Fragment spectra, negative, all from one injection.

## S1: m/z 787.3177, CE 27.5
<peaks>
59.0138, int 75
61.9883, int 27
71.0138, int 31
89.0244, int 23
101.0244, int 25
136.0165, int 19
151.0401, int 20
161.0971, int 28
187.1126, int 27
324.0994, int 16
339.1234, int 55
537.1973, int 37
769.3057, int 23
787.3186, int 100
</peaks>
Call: Fragments with one fitting formula: 101.0244 C4H5O3-, 89.0244 C3H5O3-, 71.0138 C3H3O2-, 59.0138 C2H3O2-. Commonly read as 89.0244 (lactate), though other structures fit. No confident formula. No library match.

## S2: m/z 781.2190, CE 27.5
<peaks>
59.0138, int 23 <C2H3O2->
71.0138, int 15 <C3H3O2->
73.0294, int 22 <C3H5O2->
101.0244, int 14 <C4H5O3->
136.0165, int 9
151.0403, int 7 <C8H7O3->
187.0399, int 8 <C11H7O3->
188.0478, int 21 <C11H8O3-•>
203.0714, int 24 <C12H11O3->
371.1132, int 82
372.1170, int 9
533.1663, int 11 <C26H29O12->
575.1768, int 100 <C28H31O13->
576.1800, int 19
</peaks>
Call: Ion formula probably C35H41O20-.

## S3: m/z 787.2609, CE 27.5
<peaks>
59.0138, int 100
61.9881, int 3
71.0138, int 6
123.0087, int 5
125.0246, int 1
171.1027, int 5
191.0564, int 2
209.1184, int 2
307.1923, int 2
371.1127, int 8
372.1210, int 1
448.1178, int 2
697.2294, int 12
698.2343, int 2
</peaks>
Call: Fragments with one fitting formula: 171.1027 C9H15O3-, 71.0138 C3H3O2-, 59.0138 C2H3O2-. No confident formula. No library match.

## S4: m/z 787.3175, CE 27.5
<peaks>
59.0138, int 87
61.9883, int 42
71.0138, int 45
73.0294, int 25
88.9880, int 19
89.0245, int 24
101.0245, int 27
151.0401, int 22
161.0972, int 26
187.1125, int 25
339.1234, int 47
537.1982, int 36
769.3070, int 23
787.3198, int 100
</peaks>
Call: Neutral losses: H2O to 769.3070. Fragments with one fitting formula: 161.0972 C11H13O-, 101.0245 C4H5O3-, 89.0245 C3H5O3-, 73.0294 C3H5O2-, 71.0138 C3H3O2-, 59.0138 C2H3O2-. Commonly read as 89.0245 (lactate), though other structures fit. No confident formula. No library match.

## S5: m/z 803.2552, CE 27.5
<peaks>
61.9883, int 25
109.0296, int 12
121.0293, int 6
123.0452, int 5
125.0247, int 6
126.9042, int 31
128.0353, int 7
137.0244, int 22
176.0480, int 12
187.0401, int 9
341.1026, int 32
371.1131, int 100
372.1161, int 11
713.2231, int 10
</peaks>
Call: Composition C42H43O16-; not identified further.

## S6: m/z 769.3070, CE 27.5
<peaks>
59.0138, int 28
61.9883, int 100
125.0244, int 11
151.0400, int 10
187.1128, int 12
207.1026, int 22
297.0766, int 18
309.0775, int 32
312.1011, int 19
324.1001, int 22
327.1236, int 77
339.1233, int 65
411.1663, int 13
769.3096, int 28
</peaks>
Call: Fragments with one fitting formula: 151.0400 C8H7O3-, 125.0244 C6H5O3-, 59.0138 C2H3O2-. No confident formula. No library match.

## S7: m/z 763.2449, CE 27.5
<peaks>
59.0138, int 18 <C2H3O2->
197.1545, int 14 <C12H21O2->
225.1494, int 19 <C13H21O3->
243.0299, int 3
243.1599, int 100 <C13H23O4->
244.1632, int 7
255.0297, int 8
271.0245, int 18
285.1705, int 64 <C15H25O5->
286.1739, int 5
300.0273, int 45 <C15H8O7-•>
301.0337, int 12
433.0771, int 54
434.0802, int 7
</peaks>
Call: Ion formula probably C36H43O18-.

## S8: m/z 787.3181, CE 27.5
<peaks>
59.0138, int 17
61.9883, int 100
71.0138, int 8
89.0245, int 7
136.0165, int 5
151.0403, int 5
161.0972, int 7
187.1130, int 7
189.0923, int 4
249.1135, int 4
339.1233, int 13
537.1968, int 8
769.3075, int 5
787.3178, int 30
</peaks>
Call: Fragments with one fitting formula: 89.0245 C3H5O3-, 71.0138 C3H3O2-, 59.0138 C2H3O2-. No confident formula. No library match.

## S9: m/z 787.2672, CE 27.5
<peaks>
59.0138, int 100 <C2H3O2->
71.0138, int 7 <C3H3O2->
73.0295, int 4
83.0138, int 3
85.0295, int 6 <C4H5O2->
97.0295, int 3
101.0245, int 10 <C4H5O3->
113.0246, int 4
161.0456, int 4 <C6H9O5->
167.0349, int 2
235.1186, int 19 <C10H19O6->
277.1290, int 14 <C12H21O7->
303.0874, int 20 <C16H15O6->
327.0870, int 2
</peaks>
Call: Ion formula probably C35H47O20-.

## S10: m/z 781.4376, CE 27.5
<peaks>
59.0138, int 13 <C2H3O2->
61.9883, int 11
80.9651, int 11
99.0089, int 10 <C4H3O3->
181.1235, int 17 <C11H17O2->
207.1026, int 44 <C12H15O3->
225.1131, int 100 <C12H17O4->
226.1162, int 8
243.1236, int 11 <C12H19O5->
277.2171, int 83 <C18H29O2->
278.2205, int 8
461.2025, int 46 <C21H33O11->
721.4160, int 32
722.4189, int 9
</peaks>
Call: Ion formula probably C41H65O14-.

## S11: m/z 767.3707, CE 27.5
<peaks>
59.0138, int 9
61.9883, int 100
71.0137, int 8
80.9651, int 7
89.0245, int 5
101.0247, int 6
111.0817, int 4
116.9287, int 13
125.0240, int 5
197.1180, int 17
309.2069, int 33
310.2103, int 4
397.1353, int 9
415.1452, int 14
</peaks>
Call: Fragments with one fitting formula: 101.0247 C4H5O3-, 89.0245 C3H5O3-, 71.0137 C3H3O2-, 59.0138 C2H3O2-. No confident formula. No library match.

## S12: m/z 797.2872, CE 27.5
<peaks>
59.0138, int 1
85.0295, int 6 <C4H5O2->
87.0088, int 1
93.0346, int 2
127.0402, int 2
135.0453, int 1
161.0242, int 2
173.0455, int 2
179.0351, int 1
191.0561, int 100 <C7H11O6->
192.0596, int 4
353.0876, int 16 <C16H17O9->
354.0912, int 1
443.1919, int 2
</peaks>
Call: Ion formula probably C37H49O19-.

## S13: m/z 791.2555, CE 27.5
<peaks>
61.9883, int 10
111.0088, int 5 <C5H3O3->
123.0089, int 6
125.0244, int 17 <C6H5O3->
137.0243, int 4 <C7H5O3->
139.0036, int 9
140.0116, int 13 <C6H4O4-•>
141.0195, int 9 <C6H5O4->
153.0193, int 25 <C7H5O4->
175.0399, int 4 <C10H7O3->
203.0349, int 11 <C11H7O4->
371.1133, int 10 <C20H19O7->
387.1083, int 100 <C20H19O8->
388.1126, int 11
</peaks>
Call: Ion C41H43O16-, likely [M-H]- of C41H44O16; structure open.

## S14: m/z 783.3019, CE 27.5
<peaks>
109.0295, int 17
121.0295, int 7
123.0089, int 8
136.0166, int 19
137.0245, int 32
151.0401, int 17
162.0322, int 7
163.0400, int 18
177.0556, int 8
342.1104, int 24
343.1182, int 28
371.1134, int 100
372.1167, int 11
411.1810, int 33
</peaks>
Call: Fragments with one fitting formula: 151.0401 C8H7O3-, 109.0295 C6H5O2-. No confident formula. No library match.

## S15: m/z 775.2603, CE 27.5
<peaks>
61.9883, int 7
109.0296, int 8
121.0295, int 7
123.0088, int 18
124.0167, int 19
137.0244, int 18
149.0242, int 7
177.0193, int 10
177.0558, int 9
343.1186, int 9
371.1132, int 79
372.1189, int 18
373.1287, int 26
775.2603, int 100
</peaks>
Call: Ion C41H43O15-, likely [M-H]- of C41H44O15; structure open.

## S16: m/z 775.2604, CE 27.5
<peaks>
61.9883, int 37
109.0296, int 11 <C6H5O2->
111.0088, int 9 <C5H3O3->
121.0296, int 11 <C7H5O2->
123.0089, int 19
124.0169, int 20 <C6H4O3-•>
137.0244, int 21 <C7H5O3->
361.1296, int 11 <C19H21O7->
371.1139, int 64 <C20H19O7->
372.1169, int 11
373.1291, int 19 <C20H21O7->
389.1235, int 13
727.2389, int 16 <C40H39O13- (loss of CH4O2)>
775.2607, int 100 <precursor>
</peaks>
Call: Ion formula probably C41H43O15-.

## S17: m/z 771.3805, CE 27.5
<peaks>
59.0138, int 4
61.9883, int 5
150.0686, int 40 <C9H10O2-•>
163.0762, int 8 <C10H11O2->
164.0844, int 7
179.1076, int 19 <C11H15O2->
343.2115, int 5
462.2950, int 2
477.3224, int 6 <C28H45O6->
522.3162, int 2
523.3273, int 21 <C29H47O8->
524.3304, int 3
727.3904, int 100 <C37H59O14- (loss of CO2)>
728.3942, int 24
</peaks>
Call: Ion formula probably C38H59O16-.

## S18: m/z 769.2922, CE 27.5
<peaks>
59.0138, int 22 <C2H3O2->
71.0138, int 17 <C3H3O2->
73.0294, int 3
85.0295, int 9 <C4H5O2->
89.0244, int 10 <C3H5O3->
95.0138, int 4
101.0244, int 12 <C4H5O3->
113.0244, int 8 <C5H5O3->
119.0351, int 4
119.0499, int 3
163.0403, int 4
191.0562, int 7 <C7H11O6->
443.1919, int 100 <C21H31O10->
444.1959, int 13
</peaks>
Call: Ion formula probably C36H49O18-.

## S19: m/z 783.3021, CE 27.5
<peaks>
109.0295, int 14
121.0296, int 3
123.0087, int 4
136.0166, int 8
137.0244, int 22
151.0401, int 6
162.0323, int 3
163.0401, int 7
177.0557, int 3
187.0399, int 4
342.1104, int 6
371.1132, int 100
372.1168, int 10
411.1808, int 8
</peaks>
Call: Fragments with one fitting formula: 151.0401 C8H7O3-, 109.0295 C6H5O2-. No confident formula. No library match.

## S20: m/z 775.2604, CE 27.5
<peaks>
61.9883, int 52
123.0088, int 17
124.0167, int 18 <C6H4O3-•>
137.0247, int 14 <C7H5O3->
177.0558, int 8 <C10H9O3->
361.1300, int 12 <C19H21O7->
371.1134, int 30 <C20H19O7->
373.1288, int 12
387.1056, int 8
389.1242, int 19 <C20H21O8->
413.1238, int 13 <C22H21O8->
701.2634, int 11 <C39H41O12- (loss of C2H2O3)>
745.2503, int 15 <C40H41O14- (loss of CH2O)>
775.2606, int 100 <precursor>
</peaks>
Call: Ion formula probably C41H43O15-.

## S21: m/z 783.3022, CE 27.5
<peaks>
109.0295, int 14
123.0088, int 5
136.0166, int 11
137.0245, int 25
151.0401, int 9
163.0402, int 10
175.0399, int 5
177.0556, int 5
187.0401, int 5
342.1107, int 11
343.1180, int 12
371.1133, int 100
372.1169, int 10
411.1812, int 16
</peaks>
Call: Fragments with one fitting formula: 151.0401 C8H7O3-, 109.0295 C6H5O2-. No confident formula. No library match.

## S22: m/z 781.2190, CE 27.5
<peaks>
59.0138, int 23 <C2H3O2->
71.0138, int 15 <C3H3O2->
73.0294, int 22 <C3H5O2->
101.0244, int 14 <C4H5O3->
136.0165, int 9
151.0403, int 7 <C8H7O3->
187.0399, int 8 <C11H7O3->
188.0478, int 21 <C11H8O3-•>
203.0714, int 24 <C12H11O3->
371.1132, int 82
372.1170, int 9
533.1663, int 11 <C26H29O12->
575.1768, int 100 <C28H31O13->
576.1800, int 19
</peaks>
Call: Ion formula probably C35H41O20-.

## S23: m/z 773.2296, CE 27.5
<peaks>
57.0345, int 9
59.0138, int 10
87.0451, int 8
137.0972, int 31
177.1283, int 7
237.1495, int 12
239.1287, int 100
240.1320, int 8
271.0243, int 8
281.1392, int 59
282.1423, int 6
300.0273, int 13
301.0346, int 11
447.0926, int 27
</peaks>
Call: Fragments with one fitting formula: 137.0972 C9H13O-, 87.0451 C4H7O2-, 59.0138 C2H3O2-, 57.0345 C3H5O-. No confident formula. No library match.

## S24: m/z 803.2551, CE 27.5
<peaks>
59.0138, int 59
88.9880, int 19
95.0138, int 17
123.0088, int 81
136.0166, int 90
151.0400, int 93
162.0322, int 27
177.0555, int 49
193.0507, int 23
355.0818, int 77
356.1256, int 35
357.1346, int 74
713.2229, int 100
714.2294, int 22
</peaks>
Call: Fragments with one fitting formula: 151.0400 C8H7O3-, 95.0138 C5H3O2-, 59.0138 C2H3O2-. No confident formula. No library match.

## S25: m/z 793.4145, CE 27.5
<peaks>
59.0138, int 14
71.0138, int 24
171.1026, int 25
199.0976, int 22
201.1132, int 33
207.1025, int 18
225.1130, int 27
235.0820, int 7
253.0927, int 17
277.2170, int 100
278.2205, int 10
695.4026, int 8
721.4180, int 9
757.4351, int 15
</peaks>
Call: Fragments with one fitting formula: 71.0138 C3H3O2-, 59.0138 C2H3O2-. No confident formula. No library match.

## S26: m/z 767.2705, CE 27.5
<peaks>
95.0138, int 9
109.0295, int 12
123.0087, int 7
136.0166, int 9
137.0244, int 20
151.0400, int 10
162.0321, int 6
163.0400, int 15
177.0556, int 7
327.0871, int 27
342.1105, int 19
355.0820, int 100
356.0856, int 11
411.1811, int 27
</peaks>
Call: Fragments with one fitting formula: 151.0400 C8H7O3-, 109.0295 C6H5O2-, 95.0138 C5H3O2-. No confident formula. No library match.

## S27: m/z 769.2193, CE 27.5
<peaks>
57.0345, int 18 <C3H5O->
71.0138, int 8 <C3H3O2->
83.0138, int 13 <C4H3O2->
85.0295, int 92 <C4H5O2->
111.0088, int 37 <C5H3O3->
115.0764, int 13 <C6H11O2->
129.0194, int 58 <C5H5O4->
205.0351, int 49 <C7H9O7->
297.0403, int 9 <C16H9O6->
299.0554, int 11
321.1188, int 100 <C13H21O9->
327.0507, int 48
357.0616, int 13 <C18H13O8->
447.0930, int 47 <C21H19O11->
</peaks>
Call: Ion formula probably C34H41O20-.

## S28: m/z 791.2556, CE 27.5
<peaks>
123.0089, int 14
125.0244, int 29 <C6H5O3->
137.0244, int 17 <C7H5O3->
139.0037, int 11
140.0116, int 30 <C6H4O4-•>
141.0194, int 11 <C6H5O4->
153.0193, int 35 <C7H5O4->
203.0350, int 20 <C11H7O4->
359.1133, int 11 <C19H19O7->
371.1133, int 85 <C20H19O7->
372.1173, int 11
387.1084, int 100 <C20H19O8->
388.1131, int 15
389.1238, int 17
</peaks>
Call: Ion C41H43O16-, likely [M-H]- of C41H44O16; structure open.

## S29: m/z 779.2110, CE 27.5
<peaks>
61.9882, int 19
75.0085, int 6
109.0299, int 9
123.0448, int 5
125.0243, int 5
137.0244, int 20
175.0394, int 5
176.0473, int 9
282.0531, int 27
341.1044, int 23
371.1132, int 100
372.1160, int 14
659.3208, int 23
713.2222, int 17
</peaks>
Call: Fragments with one fitting formula: 137.0244 C7H5O3-, 125.0243 C6H5O3-, 109.0299 C6H5O2-, 75.0085 C2H3O3-. Commonly read as 137.0244 (hydroxybenzoate), though other structures fit. No confident formula. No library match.

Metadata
Study organism: Zanthoxylum armatum
Acquired on: Q Exactive
Data set: Reference metabolome of Zanthoxylum armatum, several tissues, redundant spectra removed
